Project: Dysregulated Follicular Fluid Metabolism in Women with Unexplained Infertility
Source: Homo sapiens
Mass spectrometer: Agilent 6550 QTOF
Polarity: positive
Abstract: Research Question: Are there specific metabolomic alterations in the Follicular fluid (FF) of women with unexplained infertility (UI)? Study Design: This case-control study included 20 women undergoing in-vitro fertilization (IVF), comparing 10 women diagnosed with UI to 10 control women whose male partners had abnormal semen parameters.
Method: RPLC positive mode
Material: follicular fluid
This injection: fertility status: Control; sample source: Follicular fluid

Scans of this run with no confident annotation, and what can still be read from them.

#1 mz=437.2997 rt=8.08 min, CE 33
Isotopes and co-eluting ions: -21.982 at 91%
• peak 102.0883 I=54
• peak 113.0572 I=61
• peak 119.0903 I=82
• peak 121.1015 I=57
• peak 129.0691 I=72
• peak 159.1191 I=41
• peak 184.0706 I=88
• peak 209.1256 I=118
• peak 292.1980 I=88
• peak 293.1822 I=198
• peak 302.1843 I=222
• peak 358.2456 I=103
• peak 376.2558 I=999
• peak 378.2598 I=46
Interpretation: Tentative composition C27H42NaO3+. Another ion of the same compound would help confirm this. Some main peaks are unassigned, so the spectrum may be mixed.

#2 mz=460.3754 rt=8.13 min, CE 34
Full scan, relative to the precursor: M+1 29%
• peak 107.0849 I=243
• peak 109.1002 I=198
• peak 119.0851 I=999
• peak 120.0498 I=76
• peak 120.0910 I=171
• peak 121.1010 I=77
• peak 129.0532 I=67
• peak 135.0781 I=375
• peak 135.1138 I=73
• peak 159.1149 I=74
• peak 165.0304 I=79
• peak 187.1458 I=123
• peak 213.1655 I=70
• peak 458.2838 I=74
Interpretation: Tentative composition C29H50NO3+. Another ion of the same compound would help confirm this. Confidence 0.53.
Peaks:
  107.0849 C8H11+
  109.1002 C8H13+
  119.0851 C9H11+
  121.1010 C9H13+
  129.0532 C6H9O3+
  159.1149 C12H15+

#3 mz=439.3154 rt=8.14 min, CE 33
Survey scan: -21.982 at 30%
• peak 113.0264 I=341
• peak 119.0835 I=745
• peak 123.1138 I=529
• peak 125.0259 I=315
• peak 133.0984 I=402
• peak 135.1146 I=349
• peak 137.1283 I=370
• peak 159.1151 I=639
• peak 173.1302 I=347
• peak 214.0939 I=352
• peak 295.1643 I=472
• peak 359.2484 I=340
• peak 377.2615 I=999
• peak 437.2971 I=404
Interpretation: Tentative composition C27H44NaO3+. This scan alone may not settle the call.

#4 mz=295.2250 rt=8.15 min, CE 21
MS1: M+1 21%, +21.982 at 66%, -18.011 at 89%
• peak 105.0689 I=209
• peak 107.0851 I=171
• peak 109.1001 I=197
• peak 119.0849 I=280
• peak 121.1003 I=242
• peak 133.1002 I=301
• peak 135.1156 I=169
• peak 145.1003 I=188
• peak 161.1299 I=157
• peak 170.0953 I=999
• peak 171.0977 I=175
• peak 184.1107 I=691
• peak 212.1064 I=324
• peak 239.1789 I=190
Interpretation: Tentative composition C18H31O3+.

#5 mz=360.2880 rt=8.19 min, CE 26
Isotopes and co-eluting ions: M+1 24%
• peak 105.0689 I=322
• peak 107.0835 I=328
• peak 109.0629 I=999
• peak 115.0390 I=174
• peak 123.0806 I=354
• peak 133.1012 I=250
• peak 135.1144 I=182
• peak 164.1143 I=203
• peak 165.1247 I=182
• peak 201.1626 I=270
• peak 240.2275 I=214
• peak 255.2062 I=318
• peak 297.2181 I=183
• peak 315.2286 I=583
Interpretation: Tentative composition C23H38NO2+. This scan alone may not settle the call. Some main peaks are unassigned, so the spectrum may be mixed.

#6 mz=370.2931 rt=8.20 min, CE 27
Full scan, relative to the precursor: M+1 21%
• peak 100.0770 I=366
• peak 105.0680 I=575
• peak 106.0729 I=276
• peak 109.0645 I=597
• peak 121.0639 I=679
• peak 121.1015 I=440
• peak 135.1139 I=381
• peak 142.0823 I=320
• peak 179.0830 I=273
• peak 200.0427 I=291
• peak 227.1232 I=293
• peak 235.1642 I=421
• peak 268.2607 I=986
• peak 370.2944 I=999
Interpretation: Tentative composition C21H40NO4+. Some main peaks are unassigned, so the spectrum may be mixed.

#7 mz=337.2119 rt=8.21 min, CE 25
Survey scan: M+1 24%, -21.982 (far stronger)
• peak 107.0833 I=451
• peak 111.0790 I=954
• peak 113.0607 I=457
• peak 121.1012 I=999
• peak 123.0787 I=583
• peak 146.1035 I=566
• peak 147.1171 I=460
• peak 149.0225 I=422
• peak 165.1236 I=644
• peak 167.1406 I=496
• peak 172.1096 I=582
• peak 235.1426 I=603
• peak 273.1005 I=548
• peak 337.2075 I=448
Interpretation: The ion is C21H30NaO2+. Another ion of the same compound would help confirm this.

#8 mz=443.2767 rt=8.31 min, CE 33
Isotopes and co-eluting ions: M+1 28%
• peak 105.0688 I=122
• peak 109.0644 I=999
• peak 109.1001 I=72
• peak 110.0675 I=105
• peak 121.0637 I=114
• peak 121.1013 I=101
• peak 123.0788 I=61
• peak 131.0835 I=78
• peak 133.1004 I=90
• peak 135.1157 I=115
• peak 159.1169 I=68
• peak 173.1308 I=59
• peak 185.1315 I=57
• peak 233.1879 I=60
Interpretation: Tentative composition C27H39O5+. Likely class: Steroids and steroid derivatives. Confidence 0.86.
Peaks:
  105.0688 C8H9+
  109.0644 C7H9O+
  109.1001 C8H13+
  121.0637 C8H9O+
  121.1013 C9H13+
  123.0788 C8H11O+
  133.1004 C10H13+
  135.1157 C10H15+
  173.1308 C13H17+
  185.1315 C14H17+
  233.1879 C16H25O+

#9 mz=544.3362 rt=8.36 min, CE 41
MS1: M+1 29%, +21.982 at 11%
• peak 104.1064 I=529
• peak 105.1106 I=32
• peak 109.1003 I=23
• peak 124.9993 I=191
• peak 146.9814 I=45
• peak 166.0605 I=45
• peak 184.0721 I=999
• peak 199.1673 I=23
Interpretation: Likely the lipid LPC 20:4 (C28H50NO7P, [M+H]+). Confidence 0.89.
Peaks:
  104.1064 C5H14NO+
  124.9993 C2H6O4P+
  184.0721 C5H15NO4P+

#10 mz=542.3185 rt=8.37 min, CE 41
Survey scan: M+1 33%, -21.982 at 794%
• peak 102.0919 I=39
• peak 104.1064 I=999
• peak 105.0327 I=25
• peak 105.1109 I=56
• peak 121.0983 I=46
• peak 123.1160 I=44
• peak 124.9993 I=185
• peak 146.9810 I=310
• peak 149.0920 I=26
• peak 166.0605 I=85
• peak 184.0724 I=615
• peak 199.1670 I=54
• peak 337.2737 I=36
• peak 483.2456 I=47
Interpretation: Likely the lipid LPC 18:2 (C26H50NO7P, [M+Na]+). Confidence 0.79.
Peaks:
  104.1064 C5H14NO+
  123.1160 C9H15+
  146.9810 C2H5NaO4P+
  199.1670 C12H23O2+
  483.2456 C23H41NaO7P+

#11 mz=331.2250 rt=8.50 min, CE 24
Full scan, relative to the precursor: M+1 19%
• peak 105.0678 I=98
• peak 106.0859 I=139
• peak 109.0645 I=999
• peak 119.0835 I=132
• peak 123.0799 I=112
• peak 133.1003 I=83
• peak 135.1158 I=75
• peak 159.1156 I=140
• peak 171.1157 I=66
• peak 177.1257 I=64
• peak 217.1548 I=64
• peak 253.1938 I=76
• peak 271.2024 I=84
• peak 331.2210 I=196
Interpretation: [M+H]+ of C21H30O3; probably hydroxyprogesterone, CC(=O)C1(O)CCC2C3CCC4=CC(=O)CCC4(C)C3CCC21C or a near isomer. Likely class: Steroids and steroid derivatives. Confidence 0.80.
Peaks:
  109.0645 C7H9O+
  123.0799 C8H11O+
  133.1003 C10H13+
  135.1158 C10H15+
  159.1156 C12H15+
  171.1157 C13H15+
  177.1257 C12H17O+
  253.1938 C19H25+
  331.2210 C21H31O3+ (precursor)
Possible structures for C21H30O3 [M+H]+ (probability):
  hydroxyprogesterone, CC(=O)C1(O)CCC2C3CCC4=CC(=O)CCC4(C)C3CCC21C (0.44)
  16alpha-hydroxyprogesterone, CC(=O)C1C(O)CC2C3CCC4=CC(=O)CCC4(C)C3CCC21C (0.15)
  21-hydroxyprogesterone64-85-7, CC12CCC(=O)C=C1CCC1C2CCC2(C)C(C(=O)CO)CCC12 (0.08)
  CC(=O)C1(O)CC(C)C2C3CCC4=CC(=O)CCC4C3CCC21C (0.07)
  CC(=O)C1CCC2(O)C3CCC4=CC(=O)CCC4(C)C3CCC12C (0.05)
  none of these (0.21)

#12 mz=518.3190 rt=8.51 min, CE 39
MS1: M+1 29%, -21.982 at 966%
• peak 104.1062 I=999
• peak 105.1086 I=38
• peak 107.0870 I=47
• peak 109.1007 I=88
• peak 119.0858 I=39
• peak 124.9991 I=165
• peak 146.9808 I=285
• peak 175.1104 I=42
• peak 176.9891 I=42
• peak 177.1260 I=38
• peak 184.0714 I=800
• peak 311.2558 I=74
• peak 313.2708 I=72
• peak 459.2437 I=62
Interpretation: Likely the lipid LPC 16:0 (C24H50NO7P, [M+Na]+). Another ion of the same compound would help confirm this. Confidence 0.72.
Peaks:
  104.1062 C5H14NO+
  109.1007 C8H13+
  146.9808 C2H5NaO4P+
  175.1104 C12H15O+
  311.2558 C19H35O3+
  313.2708 C19H37O3+
  459.2437 C21H41NaO7P+

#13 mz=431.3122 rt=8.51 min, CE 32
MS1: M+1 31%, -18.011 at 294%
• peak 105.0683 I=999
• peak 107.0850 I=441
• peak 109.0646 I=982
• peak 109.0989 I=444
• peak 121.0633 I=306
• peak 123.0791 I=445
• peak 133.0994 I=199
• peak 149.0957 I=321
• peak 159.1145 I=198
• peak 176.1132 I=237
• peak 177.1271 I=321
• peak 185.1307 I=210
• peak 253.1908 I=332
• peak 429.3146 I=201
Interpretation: Ion C27H43O4+, likely [M+H]+ of C27H42O4; structure open. Likely class: Steroids and steroid derivatives. This scan alone may not settle the call. Confidence 0.77.
Peaks:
  105.0683 C8H9+
  107.0850 C8H11+
  109.0646 C7H9O+
  121.0633 C8H9O+
  123.0791 C8H11O+
  133.0994 C10H13+
  149.0957 C10H13O+
  177.1271 C12H17O+
  185.1307 C14H17+

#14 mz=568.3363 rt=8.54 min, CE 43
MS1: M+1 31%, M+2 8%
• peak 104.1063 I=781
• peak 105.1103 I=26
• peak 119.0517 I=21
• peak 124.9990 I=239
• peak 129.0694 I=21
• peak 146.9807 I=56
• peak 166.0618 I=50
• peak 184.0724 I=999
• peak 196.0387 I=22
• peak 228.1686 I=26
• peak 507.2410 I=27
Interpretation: Ion C30H51NO7P+, likely [M+H]+ of C30H50NO7P; structure open. Likely class: Glycerophospholipids. Confidence 0.83.
Peaks:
  104.1063 C5H14NO+
  124.9990 C2H6O4P+
  166.0618 C5H13NO3P+
  184.0724 C5H15NO4P+

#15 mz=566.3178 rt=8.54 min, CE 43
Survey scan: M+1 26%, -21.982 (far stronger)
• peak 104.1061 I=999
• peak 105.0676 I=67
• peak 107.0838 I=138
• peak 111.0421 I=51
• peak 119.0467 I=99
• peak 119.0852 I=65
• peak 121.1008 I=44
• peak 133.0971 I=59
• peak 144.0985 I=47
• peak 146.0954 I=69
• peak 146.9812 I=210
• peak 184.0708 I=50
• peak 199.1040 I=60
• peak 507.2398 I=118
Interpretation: A weak lead: LPC 20:4, C28H50NO7P, [M+Na]+. Confidence 0.58.
Peaks:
  104.1061 C5H14NO+
  119.0467 C6H8NaO+
  119.0852 C9H11+
  121.1008 C9H13+
  146.0954 C10H12N+
  146.9812 C2H5NaO4P+

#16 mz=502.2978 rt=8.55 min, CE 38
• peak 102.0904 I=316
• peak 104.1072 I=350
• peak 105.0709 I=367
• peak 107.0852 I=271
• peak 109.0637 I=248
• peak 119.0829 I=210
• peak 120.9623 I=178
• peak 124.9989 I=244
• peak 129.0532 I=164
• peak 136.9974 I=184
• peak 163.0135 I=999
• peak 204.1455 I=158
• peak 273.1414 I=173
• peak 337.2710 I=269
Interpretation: Small ions: 107.0852 C8H11+.

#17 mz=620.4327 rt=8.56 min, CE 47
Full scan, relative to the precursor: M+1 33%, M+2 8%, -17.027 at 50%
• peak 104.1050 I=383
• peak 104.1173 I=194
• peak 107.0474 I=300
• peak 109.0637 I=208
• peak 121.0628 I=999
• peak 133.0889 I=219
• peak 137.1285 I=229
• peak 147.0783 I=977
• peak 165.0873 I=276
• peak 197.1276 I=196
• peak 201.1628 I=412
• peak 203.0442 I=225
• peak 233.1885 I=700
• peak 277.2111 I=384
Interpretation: Small ions: 104.1173 C4H14N3+.

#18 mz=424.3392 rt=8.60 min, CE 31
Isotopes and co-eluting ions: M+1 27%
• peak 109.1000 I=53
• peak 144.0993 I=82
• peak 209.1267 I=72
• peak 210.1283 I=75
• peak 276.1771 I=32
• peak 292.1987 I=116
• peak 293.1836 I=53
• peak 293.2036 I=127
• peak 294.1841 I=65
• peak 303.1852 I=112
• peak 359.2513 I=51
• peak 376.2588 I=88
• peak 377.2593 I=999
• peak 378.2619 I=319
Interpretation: Tentative composition C25H46NO4+. This scan alone may not settle the call. Some main peaks are unassigned, so the spectrum may be mixed.

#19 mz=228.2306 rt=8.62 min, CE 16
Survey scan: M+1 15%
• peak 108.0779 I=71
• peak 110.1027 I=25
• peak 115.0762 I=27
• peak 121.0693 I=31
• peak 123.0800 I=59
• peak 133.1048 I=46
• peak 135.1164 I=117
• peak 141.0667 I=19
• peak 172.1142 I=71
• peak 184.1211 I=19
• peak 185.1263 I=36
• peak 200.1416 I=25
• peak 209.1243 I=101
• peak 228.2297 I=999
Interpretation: Tentative composition C14H30NO+. This scan alone may not settle the call.

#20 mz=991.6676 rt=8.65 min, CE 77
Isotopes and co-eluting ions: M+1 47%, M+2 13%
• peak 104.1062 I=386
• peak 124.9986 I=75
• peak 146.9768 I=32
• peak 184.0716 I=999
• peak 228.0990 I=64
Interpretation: Tentative composition C48H101N2O14P2+. Confidence 0.71.
Peaks:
  104.1062 C5H14NO+
  124.9986 C2H6O4P+
  184.0716 C5H15NO4P+
  228.0990 C7H19NO5P+

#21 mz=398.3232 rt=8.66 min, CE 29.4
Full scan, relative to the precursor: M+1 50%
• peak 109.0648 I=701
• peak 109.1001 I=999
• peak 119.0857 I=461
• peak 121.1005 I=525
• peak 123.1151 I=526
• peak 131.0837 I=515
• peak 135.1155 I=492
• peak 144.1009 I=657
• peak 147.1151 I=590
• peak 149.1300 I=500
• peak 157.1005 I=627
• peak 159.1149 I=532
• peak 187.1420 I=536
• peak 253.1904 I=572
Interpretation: Tentative composition C23H44NO4+. This scan alone may not settle the call. Confidence 0.81.
Peaks:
  109.0648 C7H9O+
  109.1001 C8H13+
  119.0857 C9H11+
  121.1005 C9H13+
  123.1151 C9H15+
  135.1155 C10H15+
  144.1009 C7H14NO2+
  147.1151 C11H15+
  157.1005 C12H13+
  159.1149 C12H15+

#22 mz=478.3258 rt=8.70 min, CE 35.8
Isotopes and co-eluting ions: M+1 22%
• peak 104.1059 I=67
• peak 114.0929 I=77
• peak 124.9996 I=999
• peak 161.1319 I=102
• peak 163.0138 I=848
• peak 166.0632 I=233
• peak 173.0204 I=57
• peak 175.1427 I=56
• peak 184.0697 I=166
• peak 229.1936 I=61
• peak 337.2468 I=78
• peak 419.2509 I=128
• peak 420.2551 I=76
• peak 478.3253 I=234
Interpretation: A weak lead: LPC 16:0, C24H50NO7P, [M+H-H2O]+. Another ion of the same compound would help confirm this. Confidence 0.52.
Peaks:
  104.1059 C5H14NO+
  124.9996 C2H6O4P+
  161.1319 C12H17+
  163.0138 C5H8O4P+
  166.0632 C12H8N+
  173.0204 C3H10O6P+
  229.1936 C17H25+
  337.2468 C17H38O4P+
  478.3253 C24H49NO6P+ (precursor)

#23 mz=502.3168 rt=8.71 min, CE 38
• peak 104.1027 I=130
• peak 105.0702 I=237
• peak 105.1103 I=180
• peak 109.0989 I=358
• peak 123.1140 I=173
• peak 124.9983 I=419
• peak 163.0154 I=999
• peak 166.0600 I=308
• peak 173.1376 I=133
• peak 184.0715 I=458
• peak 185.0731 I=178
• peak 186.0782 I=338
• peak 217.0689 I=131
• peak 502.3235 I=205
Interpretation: Unassigned.

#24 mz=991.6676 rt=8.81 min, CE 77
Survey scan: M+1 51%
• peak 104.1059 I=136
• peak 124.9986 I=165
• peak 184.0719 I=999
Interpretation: Tentative composition C48H101N2O14P2+. Confidence 0.71.
Peaks:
  104.1059 C5H14NO+
  124.9986 C2H6O4P+
  184.0719 C5H15NO4P+

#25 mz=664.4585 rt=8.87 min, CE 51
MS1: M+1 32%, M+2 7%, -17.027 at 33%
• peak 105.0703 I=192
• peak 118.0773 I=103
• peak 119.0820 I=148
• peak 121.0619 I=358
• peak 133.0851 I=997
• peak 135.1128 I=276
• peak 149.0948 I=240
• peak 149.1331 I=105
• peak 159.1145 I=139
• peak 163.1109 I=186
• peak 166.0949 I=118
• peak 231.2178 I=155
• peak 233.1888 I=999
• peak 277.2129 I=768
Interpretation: Tentative composition C34H66NO11+. Confidence 0.58.
Peaks:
  118.0773 C9H10+•
  133.0851 C6H13O3+
  149.0948 C10H13O+
  163.1109 C11H15O+
  233.1888 C16H25O+
Possible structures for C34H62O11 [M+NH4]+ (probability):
  Oxtoxynol-10, CC(C)(C)CC(C)(C)c1ccc(OCCOCCOCCOCCOCCOCCOCCOCCOCCOCCO)cc1 (0.30)
  none of these (0.70)

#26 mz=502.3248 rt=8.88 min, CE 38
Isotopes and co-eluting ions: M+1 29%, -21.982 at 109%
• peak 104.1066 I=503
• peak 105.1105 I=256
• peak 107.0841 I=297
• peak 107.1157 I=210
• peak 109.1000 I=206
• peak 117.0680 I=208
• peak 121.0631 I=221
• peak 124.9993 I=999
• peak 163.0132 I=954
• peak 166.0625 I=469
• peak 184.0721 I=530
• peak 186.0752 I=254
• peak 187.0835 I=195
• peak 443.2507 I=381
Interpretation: Neutral losses: C3H9N to 443.2507. Small ions: 109.1000 C8H13+, 107.0841 C8H11+, 104.1066 C5H14NO+. Commonly read as 104.1066 (choline), though other structures fit.

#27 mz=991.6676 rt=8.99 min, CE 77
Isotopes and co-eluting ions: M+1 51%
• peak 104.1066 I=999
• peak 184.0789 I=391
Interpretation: A weak lead: LPC 16:0, C24H50NO7P, [2M+H]+. Another ion of the same compound would help confirm this. Confidence 0.69.
Peaks:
  104.1066 C5H14NO+

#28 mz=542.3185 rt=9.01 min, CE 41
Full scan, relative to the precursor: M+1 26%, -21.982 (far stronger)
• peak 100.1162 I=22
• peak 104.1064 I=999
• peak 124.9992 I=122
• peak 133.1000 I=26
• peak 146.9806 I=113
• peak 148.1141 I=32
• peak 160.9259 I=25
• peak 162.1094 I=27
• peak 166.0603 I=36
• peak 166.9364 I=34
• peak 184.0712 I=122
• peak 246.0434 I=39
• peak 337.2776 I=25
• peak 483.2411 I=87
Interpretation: Likely the lipid LPC 18:2 (C26H50NO7P, [M+Na]+). Confidence 0.78.
Peaks:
  104.1064 C5H14NO+
  146.9806 C2H5NaO4P+

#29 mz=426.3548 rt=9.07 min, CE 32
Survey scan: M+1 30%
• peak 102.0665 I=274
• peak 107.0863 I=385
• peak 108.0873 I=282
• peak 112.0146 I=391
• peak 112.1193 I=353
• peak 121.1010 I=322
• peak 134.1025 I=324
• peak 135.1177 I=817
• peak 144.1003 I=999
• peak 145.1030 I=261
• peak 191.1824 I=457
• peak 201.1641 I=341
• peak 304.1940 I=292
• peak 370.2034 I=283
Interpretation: Tentative composition C25H48NO4+.
